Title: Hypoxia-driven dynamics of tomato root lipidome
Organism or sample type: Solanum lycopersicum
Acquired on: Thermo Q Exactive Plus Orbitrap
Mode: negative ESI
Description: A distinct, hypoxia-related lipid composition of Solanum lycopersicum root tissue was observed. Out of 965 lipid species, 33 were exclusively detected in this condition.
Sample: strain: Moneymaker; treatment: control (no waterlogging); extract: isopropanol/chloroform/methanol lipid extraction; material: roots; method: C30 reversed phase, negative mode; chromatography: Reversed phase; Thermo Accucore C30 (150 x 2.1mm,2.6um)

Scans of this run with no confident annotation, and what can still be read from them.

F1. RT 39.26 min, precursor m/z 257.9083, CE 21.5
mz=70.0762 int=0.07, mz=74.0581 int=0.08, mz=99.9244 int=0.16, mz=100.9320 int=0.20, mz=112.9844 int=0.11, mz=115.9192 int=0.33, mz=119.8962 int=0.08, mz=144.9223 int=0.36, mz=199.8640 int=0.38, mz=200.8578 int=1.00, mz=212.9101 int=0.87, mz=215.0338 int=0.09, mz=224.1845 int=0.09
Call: Likely inorganic or metal-containing ion.

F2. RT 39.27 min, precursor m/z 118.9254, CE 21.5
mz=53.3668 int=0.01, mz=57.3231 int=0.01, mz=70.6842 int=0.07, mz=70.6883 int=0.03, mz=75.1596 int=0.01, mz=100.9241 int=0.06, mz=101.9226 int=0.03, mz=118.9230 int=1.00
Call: Likely inorganic or metal-containing ion. A better scan would help confirm this. The spectrum may be mixed.

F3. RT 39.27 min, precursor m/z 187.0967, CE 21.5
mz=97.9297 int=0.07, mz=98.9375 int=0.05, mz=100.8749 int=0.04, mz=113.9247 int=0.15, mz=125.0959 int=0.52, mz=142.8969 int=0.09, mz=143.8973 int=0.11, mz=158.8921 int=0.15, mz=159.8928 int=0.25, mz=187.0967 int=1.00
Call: Likely inorganic or metal-containing ion. A better scan would help confirm this.

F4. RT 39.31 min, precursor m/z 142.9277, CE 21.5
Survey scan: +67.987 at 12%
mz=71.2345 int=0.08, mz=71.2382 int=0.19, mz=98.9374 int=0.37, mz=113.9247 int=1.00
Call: Likely inorganic or metal-containing ion. A better scan would help confirm this.

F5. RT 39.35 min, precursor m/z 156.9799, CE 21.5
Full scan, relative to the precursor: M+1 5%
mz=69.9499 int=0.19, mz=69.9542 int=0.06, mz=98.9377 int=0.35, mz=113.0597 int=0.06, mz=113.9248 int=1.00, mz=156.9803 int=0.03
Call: Likely inorganic or metal-containing ion.

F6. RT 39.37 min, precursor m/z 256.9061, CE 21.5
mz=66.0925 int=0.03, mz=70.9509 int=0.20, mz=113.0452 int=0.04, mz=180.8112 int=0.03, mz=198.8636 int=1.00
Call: Likely inorganic or metal-containing ion.

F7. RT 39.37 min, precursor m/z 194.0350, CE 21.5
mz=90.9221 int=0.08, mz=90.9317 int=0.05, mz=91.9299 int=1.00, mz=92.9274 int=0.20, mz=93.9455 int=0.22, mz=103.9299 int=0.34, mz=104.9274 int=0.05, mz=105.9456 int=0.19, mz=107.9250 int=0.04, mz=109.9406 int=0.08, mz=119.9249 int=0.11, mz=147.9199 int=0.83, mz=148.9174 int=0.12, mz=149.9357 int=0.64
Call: Likely inorganic or metal-containing ion. The spectrum may be mixed.

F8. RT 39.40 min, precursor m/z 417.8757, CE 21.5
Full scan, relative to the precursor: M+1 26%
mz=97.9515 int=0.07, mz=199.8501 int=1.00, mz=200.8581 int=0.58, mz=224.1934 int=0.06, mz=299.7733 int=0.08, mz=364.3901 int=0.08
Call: Likely inorganic or metal-containing ion.
